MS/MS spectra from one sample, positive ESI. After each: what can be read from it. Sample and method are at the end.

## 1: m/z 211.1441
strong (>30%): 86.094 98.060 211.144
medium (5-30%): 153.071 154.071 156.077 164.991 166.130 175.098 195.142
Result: Ion C11H19N2O2+, likely [M+H]+ of C11H18N2O2; structure open. Eluted at 366 s.

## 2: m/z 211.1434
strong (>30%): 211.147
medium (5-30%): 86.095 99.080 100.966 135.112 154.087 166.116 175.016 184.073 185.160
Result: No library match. No formula scored well. Fragments with one fitting formula: 154.087 C8H12NO2+, 86.095 C5H12N+. Eluted at 331 s.

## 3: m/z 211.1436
strong (>30%): 211.144 [precursor]
medium (5-30%): 86.096 [C5H12N+] 98.061 [C5H8NO+] 123.985 138.127 [C9H16N+] 170.955 181.161
weak (<5%): 84.045 [C4H6NO+] 154.067 184.147
Result: Ion C11H19N2O2+, likely [M+H]+ of C11H18N2O2; structure open. Eluted at 326 s.

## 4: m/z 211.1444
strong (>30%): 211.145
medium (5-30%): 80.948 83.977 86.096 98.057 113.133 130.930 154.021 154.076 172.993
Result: Ion C11H19N2O2+, likely [M+H]+ of C11H18N2O2; structure open. Eluted at 358 s.

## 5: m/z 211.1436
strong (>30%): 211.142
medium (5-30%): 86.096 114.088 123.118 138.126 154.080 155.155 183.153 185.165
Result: Composition C11H19N2O2+; not identified further. Eluted at 361 s.

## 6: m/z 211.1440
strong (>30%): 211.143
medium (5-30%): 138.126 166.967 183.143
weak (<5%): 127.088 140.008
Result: [M+H]+ of C11H18N2O2; a weak lead is Cyclo(proline-leucine), CC(C)CC1NC(=O)C2CCCN2C1=O or something close to it. Eluted at 349 s.

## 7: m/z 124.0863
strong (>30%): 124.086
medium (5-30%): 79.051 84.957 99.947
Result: Tentative composition C6H10N3+. Eluted at 371 s.

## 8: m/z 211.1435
strong (>30%): 211.144 [precursor]
medium (5-30%): 84.084 86.095 [C5H12N+] 114.094 157.096 [C7H13N2O2+] 179.096 183.148 [C10H19N2O+] 185.169
weak (<5%): 102.970 201.015
Result: Ion C11H19N2O2+, likely [M+H]+ of C11H18N2O2; structure open. Eluted at 333 s.
Ranked candidates for C11H18N2O2 [M+H]+: Cyclo(proline-leucine), CC(C)CC1NC(=O)C2CCCN2C1=O: 0.21; not listed: 0.79

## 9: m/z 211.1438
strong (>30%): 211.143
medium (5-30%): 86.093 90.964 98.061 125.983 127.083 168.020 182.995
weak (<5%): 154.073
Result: Ion C11H19N2O2+, likely [M+H]+ of C11H18N2O2; structure open. Eluted at 322 s.

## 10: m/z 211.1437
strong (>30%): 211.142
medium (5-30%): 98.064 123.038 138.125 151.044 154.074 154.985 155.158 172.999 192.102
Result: Tentative composition C11H19N2O2+. Eluted at 354 s.

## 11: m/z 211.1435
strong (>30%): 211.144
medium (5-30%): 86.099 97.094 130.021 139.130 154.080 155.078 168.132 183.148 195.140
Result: Ion C11H19N2O2+, likely [M+H]+ of C11H18N2O2; structure open. Eluted at 346 s.

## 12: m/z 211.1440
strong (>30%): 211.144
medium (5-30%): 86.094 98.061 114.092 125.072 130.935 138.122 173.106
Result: Ion C11H19N2O2+, likely [M+H]+ of C11H18N2O2; structure open. Eluted at 359 s.

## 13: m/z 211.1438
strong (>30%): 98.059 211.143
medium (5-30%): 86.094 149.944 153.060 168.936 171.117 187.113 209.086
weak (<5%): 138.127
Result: Ion C11H19N2O2+, likely [M+H]+ of C11H18N2O2; structure open. Eluted at 328 s.

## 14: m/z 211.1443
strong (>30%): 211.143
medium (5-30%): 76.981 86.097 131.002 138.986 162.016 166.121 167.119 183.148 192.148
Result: Ion C11H19N2O2+, likely [M+H]+ of C11H18N2O2; structure open. Eluted at 327 s.

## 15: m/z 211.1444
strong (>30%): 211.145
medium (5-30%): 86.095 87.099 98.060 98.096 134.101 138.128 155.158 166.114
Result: Tentative composition C11H19N2O2+. Eluted at 355 s.

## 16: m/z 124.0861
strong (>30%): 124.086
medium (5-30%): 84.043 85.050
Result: Tentative composition C6H10N3+. This scan alone may not settle the call. Eluted at 336 s.

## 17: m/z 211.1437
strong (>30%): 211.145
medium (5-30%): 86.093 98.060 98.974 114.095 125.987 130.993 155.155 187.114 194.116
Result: Ion C11H19N2O2+, likely [M+H]+ of C11H18N2O2; structure open. Eluted at 341 s.

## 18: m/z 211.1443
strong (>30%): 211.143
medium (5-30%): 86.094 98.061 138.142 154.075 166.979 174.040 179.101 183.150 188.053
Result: Composition C11H19N2O2+; not identified further. Eluted at 351 s.

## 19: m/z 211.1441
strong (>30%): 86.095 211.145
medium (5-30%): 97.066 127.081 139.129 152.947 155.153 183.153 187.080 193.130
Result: Ion C11H19N2O2+, likely [M+H]+ of C11H18N2O2; structure open. Eluted at 347 s.

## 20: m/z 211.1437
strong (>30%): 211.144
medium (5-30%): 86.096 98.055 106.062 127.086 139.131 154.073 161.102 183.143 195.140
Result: Ion C11H19N2O2+, likely [M+H]+ of C11H18N2O2; structure open. Eluted at 356 s.

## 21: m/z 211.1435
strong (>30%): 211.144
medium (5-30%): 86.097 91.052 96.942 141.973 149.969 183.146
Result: Ion C11H19N2O2+, likely [M+H]+ of C11H18N2O2; structure open. Eluted at 362 s.

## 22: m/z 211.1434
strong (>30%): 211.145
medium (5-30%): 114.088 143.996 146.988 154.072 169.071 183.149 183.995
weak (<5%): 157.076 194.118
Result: [M+H]+ of C11H18N2O2; a weak lead is Cyclo(proline-leucine), CC(C)CC1NC(=O)C2CCCN2C1=O or something close to it. Eluted at 328 s.

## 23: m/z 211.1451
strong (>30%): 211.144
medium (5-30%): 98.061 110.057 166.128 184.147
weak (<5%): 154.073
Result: Tentative composition C11H19N2O2+. This scan alone may not settle the call. Eluted at 358 s.

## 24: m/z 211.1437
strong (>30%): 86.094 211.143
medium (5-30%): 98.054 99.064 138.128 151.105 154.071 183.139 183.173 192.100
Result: Ion C11H19N2O2+, likely [M+H]+ of C11H18N2O2; structure open. Eluted at 346 s.

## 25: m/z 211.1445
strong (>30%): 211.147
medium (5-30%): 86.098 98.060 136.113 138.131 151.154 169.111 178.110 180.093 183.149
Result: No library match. No formula scored well. Losses from the precursor: CO to 183.149, C2H5NO2 to 136.113. Fragments with one fitting formula: 98.060 C5H8NO+. Eluted at 342 s.

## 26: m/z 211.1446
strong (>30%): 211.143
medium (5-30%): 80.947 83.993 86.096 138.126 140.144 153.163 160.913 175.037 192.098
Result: Ion C11H19N2O2+, likely [M+H]+ of C11H18N2O2; structure open. Eluted at 343 s.

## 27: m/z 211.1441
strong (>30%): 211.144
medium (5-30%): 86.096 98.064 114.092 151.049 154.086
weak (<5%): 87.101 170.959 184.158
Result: Ion C11H19N2O2+, likely [M+H]+ of C11H18N2O2; structure open. Eluted at 365 s.

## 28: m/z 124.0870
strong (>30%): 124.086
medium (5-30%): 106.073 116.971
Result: Composition C6H10N3+; not identified further. This scan alone may not settle the call. Eluted at 374 s.

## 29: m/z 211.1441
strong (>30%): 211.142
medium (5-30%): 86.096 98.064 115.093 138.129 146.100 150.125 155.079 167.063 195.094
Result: Ion C11H19N2O2+, likely [M+H]+ of C11H18N2O2; structure open. Eluted at 326 s.

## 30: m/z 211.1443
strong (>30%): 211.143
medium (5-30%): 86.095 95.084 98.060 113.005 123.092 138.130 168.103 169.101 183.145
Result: Ion C11H19N2O2+, likely [M+H]+ of C11H18N2O2; structure open. Eluted at 361 s.

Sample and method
Species named by the depositors: Homo sapiens
Acquired on: maXis
Medium: reinforced clostridial medium
Material: culture supernatant
Extract: SPE, 100% methanol elution
Method: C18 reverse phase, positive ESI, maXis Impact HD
Setting: aerobic
Strain: Escherichia coli MS 124-1
Study: HMP cultures full set
Accession: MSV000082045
